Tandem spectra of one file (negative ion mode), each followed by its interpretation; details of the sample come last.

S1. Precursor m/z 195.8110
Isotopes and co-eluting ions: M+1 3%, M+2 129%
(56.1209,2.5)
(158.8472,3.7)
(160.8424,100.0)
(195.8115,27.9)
Reads as inorganic or metal-containing ion. Retention time: 465 s. Energy setting: 77.

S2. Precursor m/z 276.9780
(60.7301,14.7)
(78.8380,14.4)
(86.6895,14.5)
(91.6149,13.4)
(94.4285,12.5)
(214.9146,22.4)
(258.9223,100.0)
Reads as inorganic or metal-containing ion. This scan alone may not settle the call. Retention time: 466 s. Energy setting: 77.

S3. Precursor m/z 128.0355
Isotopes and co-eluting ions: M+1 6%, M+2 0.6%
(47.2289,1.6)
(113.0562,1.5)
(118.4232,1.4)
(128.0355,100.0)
Ion formula C5H6NO3-; adduct and structure open. This scan alone may not settle the call. Retention time: 467 s. Energy setting: 77.

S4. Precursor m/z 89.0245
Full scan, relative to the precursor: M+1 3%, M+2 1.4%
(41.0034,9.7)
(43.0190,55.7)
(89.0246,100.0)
Precursor loses CH2O2 to 43.0190. Ion formula C3H5O3-; adduct and structure open. Retention time: 467 s. Energy setting: 77.

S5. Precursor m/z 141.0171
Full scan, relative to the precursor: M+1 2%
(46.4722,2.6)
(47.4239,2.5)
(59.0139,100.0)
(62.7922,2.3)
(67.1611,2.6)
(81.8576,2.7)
Tentative composition C4H6NaO4-. Another ion of the same compound would help confirm this. Retention time: 467 s. Energy setting: 77.

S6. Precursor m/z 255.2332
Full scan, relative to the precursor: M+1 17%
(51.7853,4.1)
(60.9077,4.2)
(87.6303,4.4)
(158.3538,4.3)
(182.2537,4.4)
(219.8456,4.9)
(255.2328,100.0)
Ion formula C16H31O2-; adduct and structure open. This scan alone may not settle the call. Retention time: 469 s. Energy setting: 77.

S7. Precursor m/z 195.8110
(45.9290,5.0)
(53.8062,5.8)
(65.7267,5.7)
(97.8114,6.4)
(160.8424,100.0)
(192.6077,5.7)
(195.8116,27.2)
Reads as inorganic or metal-containing ion. This scan alone may not settle the call. Retention time: 469 s. Energy setting: 77.

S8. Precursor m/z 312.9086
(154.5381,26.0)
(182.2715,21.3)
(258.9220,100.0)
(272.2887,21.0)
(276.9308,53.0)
Reads as inorganic or metal-containing ion. This scan alone may not settle the call. Retention time: 469 s. Energy setting: 77.

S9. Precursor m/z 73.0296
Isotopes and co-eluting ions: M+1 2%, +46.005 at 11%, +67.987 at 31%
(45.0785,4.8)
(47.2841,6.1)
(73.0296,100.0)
Ion formula C3H5O2-; adduct and structure open. This scan alone may not settle the call. Retention time: 470 s. Energy setting: 77.

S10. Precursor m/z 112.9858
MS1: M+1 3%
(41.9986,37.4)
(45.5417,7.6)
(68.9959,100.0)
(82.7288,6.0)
Precursor loses CO2 to 68.9959. Tentatively Trifluoroacetic acid, O=C(O)C(F)(F)F (C2HF3O2, [M-H]-). Likely class: Carboxylic acids and derivatives. Retention time: 471 s. Energy setting: 77.
Structure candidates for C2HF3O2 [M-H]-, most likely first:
Trifluoroacetic acid, O=C(O)C(F)(F)F, p=0.63
something else, p=0.37

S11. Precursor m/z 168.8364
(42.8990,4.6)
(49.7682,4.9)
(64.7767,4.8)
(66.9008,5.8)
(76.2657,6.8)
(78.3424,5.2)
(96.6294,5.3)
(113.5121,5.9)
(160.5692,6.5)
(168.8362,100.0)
Reads as inorganic or metal-containing ion. This scan alone may not settle the call. Retention time: 471 s. Energy setting: 77.

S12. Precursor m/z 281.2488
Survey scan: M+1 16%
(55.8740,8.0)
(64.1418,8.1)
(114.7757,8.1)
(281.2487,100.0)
Ion formula C18H33O2-; adduct and structure open. This scan alone may not settle the call. Retention time: 471 s. Energy setting: 77.

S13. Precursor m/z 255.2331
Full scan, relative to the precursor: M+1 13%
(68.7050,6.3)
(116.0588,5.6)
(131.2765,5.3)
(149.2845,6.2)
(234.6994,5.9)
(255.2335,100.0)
Ion formula C16H31O2-; adduct and structure open. This scan alone may not settle the call. Retention time: 472 s. Energy setting: 77.

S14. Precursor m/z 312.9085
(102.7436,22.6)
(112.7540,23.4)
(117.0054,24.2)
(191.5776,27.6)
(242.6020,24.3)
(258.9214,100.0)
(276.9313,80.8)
Reads as inorganic or metal-containing ion. This scan alone may not settle the call. Retention time: 473 s. Energy setting: 77.

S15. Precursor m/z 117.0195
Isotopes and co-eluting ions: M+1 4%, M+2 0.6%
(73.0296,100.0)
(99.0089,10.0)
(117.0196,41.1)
Precursor loses H2O to 99.0089, CO2 to 73.0296. Tentatively Succinic acid, O=C(O)CCC(=O)O (C4H6O4, [M-H]-). Retention time: 473 s. Energy setting: 77.
Structure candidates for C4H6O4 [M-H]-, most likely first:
Succinic acid, O=C(O)CCC(=O)O, p=0.50
something else, p=0.50

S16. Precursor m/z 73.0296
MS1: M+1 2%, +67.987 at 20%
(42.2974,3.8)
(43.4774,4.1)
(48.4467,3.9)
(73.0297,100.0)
Tentative composition C3H5O2-. This scan alone may not settle the call. Retention time: 473 s. Energy setting: 77.

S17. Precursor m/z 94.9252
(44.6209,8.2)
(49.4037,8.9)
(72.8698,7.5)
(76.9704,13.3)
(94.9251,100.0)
Reads as inorganic or metal-containing ion. This scan alone may not settle the call. Retention time: 474 s. Energy setting: 77.

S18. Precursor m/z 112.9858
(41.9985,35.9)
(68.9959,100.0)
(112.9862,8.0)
Precursor loses CO2 to 68.9959. Tentatively Trifluoroacetic acid, O=C(O)C(F)(F)F (C2HF3O2, [M-H]-). Likely class: Carboxylic acids and derivatives. Retention time: 474 s. Energy setting: 77.
Structure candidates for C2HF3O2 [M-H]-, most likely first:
Trifluoroacetic acid, O=C(O)C(F)(F)F, p=0.63
something else, p=0.37

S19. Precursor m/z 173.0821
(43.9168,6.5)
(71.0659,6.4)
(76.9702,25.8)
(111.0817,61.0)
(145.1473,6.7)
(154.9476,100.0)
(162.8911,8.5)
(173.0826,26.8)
Ion C8H13O4-, likely [M-H]- of C8H14O4; structure open. The spectrum may be mixed. Retention time: 474 s. Energy setting: 77.

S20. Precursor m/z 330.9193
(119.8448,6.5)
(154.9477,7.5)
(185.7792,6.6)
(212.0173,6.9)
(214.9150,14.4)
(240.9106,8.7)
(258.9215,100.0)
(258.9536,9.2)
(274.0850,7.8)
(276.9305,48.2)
Reads as inorganic or metal-containing ion. Retention time: 477 s. Energy setting: 77.

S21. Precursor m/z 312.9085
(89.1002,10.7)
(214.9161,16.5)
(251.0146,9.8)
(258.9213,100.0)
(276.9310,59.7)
Likely silver adduct ion: AgC8H4N3O2S-. Retention time: 477 s. Energy setting: 77.

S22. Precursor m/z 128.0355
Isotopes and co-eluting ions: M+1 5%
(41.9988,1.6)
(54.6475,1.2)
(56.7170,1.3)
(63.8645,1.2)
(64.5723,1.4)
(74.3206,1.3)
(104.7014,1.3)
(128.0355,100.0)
Ion formula C5H6NO3-; adduct and structure open. This scan alone may not settle the call. Retention time: 477 s. Energy setting: 77.

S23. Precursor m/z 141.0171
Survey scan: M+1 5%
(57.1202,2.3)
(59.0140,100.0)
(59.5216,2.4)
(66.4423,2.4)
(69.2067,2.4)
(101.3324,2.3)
Ion C4H6NaO4-, likely [M-H+HCOONa]- of C3H6O2; structure open. Another ion of the same compound would help confirm this. Retention time: 477 s. Energy setting: 77.

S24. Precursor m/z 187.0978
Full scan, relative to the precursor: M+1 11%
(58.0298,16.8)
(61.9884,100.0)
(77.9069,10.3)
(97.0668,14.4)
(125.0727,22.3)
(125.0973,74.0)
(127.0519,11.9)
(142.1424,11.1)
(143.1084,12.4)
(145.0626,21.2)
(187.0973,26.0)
Precursor loses CO2 to 143.1084. Main product ions: 143.1084 C8H15O2-, 125.0973 C8H13O-, 97.0668 C6H9O-. Tentative composition C9H15O4-. Some main peaks are unassigned, so the spectrum may be mixed. Retention time: 478 s. Energy setting: 77.

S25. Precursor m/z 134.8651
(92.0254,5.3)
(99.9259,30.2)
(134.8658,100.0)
Reads as inorganic or metal-containing ion. This scan alone may not settle the call. The spectrum may be mixed. Retention time: 478 s. Energy setting: 77.

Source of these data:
MS platform: Thermo Orbitrap Exploris 240
Preparation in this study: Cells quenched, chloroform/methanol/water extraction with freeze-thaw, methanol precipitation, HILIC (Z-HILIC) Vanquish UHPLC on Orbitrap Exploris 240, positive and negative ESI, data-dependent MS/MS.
Run type: pooled QC
Run details: material: Bacterial cells
Title: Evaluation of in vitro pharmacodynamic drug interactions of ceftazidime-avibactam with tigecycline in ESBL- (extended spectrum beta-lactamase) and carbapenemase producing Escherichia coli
